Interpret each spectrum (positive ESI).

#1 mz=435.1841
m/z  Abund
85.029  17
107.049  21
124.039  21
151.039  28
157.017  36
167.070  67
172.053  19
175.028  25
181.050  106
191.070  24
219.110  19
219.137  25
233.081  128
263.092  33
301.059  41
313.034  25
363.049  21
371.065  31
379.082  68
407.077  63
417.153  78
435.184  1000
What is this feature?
By mass alone: 107.049 C7H7O+, 85.029 C4H5O2+. The spectrum may be mixed. RT = 5.5 min Collision energy 40.

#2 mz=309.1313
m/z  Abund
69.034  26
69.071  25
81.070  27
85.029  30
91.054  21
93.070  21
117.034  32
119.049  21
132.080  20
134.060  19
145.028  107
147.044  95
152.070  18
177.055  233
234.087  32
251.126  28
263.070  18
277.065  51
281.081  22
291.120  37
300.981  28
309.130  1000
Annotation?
Ion formula C14H22NaO6+; adduct and structure open. Another ion of the same compound would help confirm this. (p = 0.94) The spectrum may be mixed. RT = 5.5 min Collision energy 40.
Peak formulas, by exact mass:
  309.130 C14H22NaO6+ (precursor)
  291.120 C14H20NaO5+
  251.126 C12H20NaO4+
  234.087 C11H15NaO4+•
  147.044 C9H7O2+
  145.028 C9H5O2+
  119.049 C8H7O+
  117.034 C8H5O+
  93.070 C7H9+
  91.054 C7H7+
  85.029 C4H5O2+
  81.070 C6H9+
  69.071 C5H9+
  69.034 C4H5O+

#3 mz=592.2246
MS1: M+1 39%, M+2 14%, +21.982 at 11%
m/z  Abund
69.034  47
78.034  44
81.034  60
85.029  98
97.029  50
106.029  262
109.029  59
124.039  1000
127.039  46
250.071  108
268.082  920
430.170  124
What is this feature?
Tentative formulas, best first: C25H38NO15+ (93% of fragment height). Top candidate: [M+NH4]+ of C25H34O15. Assuming C25H38NO15+: main product ions: 268.082 C12H14NO6+, 250.071 C12H12NO5+, 127.039 C6H7O3+, 109.029 C6H5O2+, 97.029 C5H5O2+, 85.029 C4H5O2+, 81.034 C5H5O+, 69.034 C4H5O+. RT = 5.5 min Collision energy 40.

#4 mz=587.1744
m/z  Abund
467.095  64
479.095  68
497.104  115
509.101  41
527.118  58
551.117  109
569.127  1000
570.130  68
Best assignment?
Ion formula probably C27H32NaO13+. Another ion of the same compound would help confirm this. The spectrum may be mixed. RT = 5.5 min Collision energy 40.

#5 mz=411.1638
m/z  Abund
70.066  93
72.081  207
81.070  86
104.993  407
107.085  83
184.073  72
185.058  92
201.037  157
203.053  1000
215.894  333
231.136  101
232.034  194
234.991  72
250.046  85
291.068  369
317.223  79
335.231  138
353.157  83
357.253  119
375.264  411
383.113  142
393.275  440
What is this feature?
By mass alone: 107.085 C8H11+, 81.070 C6H9+, 72.081 C4H10N+, 70.066 C4H8N+. The spectrum may be mixed. RT = 5.5 min Collision energy 40.

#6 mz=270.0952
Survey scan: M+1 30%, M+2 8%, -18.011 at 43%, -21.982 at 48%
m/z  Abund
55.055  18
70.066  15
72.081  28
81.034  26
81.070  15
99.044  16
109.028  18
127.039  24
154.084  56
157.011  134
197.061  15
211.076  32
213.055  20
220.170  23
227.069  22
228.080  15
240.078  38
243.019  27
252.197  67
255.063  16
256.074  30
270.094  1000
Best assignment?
By mass alone: 81.070 C6H9+, 81.034 C5H5O+, 72.081 C4H10N+, 70.066 C4H8N+, 55.055 C4H7+. RT = 5.5 min Collision energy 40.

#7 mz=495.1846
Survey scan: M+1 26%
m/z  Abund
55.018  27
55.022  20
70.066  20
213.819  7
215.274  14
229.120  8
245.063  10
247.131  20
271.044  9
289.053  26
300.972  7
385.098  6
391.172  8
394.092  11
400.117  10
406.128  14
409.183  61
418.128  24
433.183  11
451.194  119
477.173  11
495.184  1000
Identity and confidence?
By mass alone: 70.066 C4H8N+, 55.018 C3H3O+. Commonly read as 70.066 (proline immonium), though other structures fit. RT = 5.5 min Collision energy 40.

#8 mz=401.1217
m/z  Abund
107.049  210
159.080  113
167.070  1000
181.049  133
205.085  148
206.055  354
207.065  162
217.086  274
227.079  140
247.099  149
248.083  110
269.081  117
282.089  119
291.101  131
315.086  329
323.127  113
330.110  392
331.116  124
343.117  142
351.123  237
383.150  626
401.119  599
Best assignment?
By mass alone: 107.049 C7H7O+. The spectrum may be mixed. RT = 5.5 min Collision energy 40.

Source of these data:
Species: Triticum aestivum
Mass spectrometer: Thermo Q Exactive HF-X Orbitrap
Method: positive polarity, C18
Strain: Zhengmai 7698
Extract: 80% methanol
Material: grain
Sample: chromatography: Reversed phase; Thermo Hypersil GOLD C18 (100 x 2.1mm, 1.9um); cultivar: ZM7698
Data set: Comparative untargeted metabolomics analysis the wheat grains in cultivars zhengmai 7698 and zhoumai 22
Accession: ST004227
